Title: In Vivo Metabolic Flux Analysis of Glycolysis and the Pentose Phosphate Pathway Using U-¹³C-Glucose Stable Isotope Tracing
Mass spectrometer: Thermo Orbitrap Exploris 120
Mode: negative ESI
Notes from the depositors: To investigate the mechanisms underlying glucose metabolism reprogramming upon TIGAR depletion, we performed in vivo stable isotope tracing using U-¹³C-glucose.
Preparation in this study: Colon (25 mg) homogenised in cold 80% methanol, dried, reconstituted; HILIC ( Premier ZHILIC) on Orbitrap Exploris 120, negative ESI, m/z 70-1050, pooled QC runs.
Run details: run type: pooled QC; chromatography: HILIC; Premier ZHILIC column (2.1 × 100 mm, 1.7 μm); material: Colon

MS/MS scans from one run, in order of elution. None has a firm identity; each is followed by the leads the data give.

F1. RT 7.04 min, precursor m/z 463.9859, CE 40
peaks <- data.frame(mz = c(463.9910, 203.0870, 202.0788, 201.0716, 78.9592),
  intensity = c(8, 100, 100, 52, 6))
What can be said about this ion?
Probably not a sample metabolite as such: copper adduct ion, CuC13H16NO12Na-. Estimated probability 0.60.

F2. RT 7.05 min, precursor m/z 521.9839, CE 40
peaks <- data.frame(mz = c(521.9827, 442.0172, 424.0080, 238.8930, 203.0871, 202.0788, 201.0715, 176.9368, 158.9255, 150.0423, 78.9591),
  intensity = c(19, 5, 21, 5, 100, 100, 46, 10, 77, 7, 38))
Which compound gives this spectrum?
Ion formula C10H15N5O14P3-; adduct and structure open.

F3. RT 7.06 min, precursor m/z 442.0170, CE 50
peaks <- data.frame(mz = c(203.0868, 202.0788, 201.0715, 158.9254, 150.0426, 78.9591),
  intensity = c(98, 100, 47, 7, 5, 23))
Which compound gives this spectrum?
Probably not a sample metabolite as such: copper adduct ion, CuC14H19O12-. Estimated probability 0.54.

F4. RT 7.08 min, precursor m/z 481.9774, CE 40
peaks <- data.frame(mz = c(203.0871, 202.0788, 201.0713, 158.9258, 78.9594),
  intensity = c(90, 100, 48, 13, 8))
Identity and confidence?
Ion formula C9H15N3O14P3-; adduct and structure open. Some main peaks are unassigned, so the spectrum may be mixed.

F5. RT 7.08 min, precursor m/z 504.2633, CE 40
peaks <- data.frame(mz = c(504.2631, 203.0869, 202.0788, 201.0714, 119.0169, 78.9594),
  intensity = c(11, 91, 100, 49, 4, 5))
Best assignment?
Formula candidates: C24H42NO8S-, score 0.89. If right, neutral C24H43NO8S, [M-H]-.

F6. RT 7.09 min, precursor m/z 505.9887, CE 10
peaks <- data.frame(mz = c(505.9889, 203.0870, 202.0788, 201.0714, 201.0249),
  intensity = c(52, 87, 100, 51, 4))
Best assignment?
Probably not a sample metabolite as such: copper adduct ion, CuC13H18N3O12Cl-. Estimated probability 0.57.

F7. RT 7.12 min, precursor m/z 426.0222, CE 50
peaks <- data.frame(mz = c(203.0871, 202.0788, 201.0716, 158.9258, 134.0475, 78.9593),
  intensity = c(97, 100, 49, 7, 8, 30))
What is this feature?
Formula candidates: C16H13NO11P-, score 0.23.

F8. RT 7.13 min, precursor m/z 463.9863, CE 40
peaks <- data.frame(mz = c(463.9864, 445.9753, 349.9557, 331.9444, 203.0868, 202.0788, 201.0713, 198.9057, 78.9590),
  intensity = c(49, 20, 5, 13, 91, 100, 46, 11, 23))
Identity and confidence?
Probably not a sample metabolite as such: copper adduct ion, CuC13H16NO12Na-. Estimated probability 0.60.

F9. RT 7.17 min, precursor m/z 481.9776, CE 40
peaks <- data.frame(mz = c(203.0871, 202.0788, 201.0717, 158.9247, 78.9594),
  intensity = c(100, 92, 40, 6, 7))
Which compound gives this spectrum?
Ion formula C9H15N3O14P3-; adduct and structure open. Some main peaks are unassigned, so the spectrum may be mixed.

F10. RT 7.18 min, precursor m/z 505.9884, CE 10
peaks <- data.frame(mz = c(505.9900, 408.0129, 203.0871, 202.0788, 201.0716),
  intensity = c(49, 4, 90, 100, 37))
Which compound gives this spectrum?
Probably not a sample metabolite as such: copper adduct ion, CuC13H18N3O12Cl-. Estimated probability 0.57.

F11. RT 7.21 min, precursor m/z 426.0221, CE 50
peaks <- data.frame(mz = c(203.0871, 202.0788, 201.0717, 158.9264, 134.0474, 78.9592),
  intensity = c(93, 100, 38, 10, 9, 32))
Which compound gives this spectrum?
Formula candidates: C16H13NO11P-, score 0.25.

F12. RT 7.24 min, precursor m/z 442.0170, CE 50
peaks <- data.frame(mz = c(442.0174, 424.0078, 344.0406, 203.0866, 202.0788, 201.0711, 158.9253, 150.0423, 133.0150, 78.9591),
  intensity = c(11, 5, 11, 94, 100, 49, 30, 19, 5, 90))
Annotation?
Probably not a sample metabolite as such: copper adduct ion, CuC14H19O12-. Estimated probability 0.54.

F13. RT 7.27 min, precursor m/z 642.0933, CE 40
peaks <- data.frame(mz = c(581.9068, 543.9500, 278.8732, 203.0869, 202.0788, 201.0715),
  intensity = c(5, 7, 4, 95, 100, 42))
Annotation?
Not annotated. The spectrum may be mixed.

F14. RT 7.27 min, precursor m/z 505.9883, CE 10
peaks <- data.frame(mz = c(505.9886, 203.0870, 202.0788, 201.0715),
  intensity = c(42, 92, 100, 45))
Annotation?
Probably not a sample metabolite as such: copper adduct ion, CuC13H18N3O12Cl-. Estimated probability 0.57.

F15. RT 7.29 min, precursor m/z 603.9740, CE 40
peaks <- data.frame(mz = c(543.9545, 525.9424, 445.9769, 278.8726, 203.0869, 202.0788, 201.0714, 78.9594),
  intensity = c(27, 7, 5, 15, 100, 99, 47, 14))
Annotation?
Neutral losses: C2H4O2 to 543.9545. Formula candidates: C16H16NO20P2-, score 0.38.

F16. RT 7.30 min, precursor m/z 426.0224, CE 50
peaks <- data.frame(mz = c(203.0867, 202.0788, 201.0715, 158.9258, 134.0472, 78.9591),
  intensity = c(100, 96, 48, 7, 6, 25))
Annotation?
Formula candidates: C16H13NO11P-, score 0.45.

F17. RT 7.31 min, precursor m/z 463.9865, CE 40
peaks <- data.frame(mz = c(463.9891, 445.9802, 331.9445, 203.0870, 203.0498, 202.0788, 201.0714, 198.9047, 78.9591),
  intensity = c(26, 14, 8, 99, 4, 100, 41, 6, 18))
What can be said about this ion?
Probably not a sample metabolite as such: copper adduct ion, CuC13H16NO12Na-. Estimated probability 0.60.

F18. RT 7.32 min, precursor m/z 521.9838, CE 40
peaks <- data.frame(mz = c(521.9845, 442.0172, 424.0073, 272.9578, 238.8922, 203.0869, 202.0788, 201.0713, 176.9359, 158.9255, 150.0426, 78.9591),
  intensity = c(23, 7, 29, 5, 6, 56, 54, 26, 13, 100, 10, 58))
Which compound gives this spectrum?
Ion formula C10H15N5O14P3-; adduct and structure open.

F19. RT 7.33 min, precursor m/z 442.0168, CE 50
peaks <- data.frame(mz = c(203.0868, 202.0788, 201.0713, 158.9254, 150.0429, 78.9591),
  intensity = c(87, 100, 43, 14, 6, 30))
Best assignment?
Probably not a sample metabolite as such: copper adduct ion, CuC14H19O12-. Estimated probability 0.54.

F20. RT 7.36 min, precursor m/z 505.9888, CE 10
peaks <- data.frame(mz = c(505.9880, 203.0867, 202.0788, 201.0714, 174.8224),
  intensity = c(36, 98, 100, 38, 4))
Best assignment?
Probably not a sample metabolite as such: copper adduct ion, CuC13H18N3O12Cl-. Estimated probability 0.57.

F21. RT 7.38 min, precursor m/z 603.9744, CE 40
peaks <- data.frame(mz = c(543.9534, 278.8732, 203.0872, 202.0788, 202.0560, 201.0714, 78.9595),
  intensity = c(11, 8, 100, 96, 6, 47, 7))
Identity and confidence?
Neutral losses: C2H4O2 to 543.9534. Formula candidates: C16H16NO20P2-, score 0.22.

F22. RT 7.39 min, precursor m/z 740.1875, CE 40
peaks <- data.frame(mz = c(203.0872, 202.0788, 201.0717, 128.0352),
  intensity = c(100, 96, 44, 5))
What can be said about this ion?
Formula candidates: C39H35NO12P-, score 0.28.

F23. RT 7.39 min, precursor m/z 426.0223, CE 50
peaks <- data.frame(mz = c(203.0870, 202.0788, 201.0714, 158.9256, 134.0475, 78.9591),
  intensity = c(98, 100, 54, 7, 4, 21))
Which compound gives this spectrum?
Formula candidates: C16H13NO11P-, score 0.40.

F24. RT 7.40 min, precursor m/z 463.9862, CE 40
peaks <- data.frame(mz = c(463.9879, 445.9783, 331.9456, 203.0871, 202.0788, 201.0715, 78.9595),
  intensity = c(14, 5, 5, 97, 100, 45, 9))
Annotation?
Probably not a sample metabolite as such: copper adduct ion, CuC13H16NO12Na-. Estimated probability 0.60.

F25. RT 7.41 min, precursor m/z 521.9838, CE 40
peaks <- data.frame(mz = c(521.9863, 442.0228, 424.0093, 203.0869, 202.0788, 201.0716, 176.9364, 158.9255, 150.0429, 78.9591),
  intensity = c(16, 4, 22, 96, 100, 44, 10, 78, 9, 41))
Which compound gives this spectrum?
Ion formula C10H15N5O14P3-; adduct and structure open.

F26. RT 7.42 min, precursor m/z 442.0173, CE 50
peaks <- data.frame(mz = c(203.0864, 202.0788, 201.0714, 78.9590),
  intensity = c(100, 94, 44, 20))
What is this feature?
Probably not a sample metabolite as such: copper adduct ion, CuC14H19O12-. Estimated probability 0.54.

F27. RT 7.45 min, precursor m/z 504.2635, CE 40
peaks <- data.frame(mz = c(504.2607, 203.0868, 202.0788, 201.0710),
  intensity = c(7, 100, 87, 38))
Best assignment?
Formula candidates: C24H42NO8S-, score 0.55.

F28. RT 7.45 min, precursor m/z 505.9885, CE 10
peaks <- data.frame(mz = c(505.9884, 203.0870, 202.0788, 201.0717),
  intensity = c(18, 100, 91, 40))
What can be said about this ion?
Probably not a sample metabolite as such: copper adduct ion, CuC13H18N3O12Cl-. Estimated probability 0.57.

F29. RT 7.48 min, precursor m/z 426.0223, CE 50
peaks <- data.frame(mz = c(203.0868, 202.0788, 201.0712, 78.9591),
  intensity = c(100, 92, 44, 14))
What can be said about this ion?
Formula candidates: C16H13NO11P-, score 0.37.
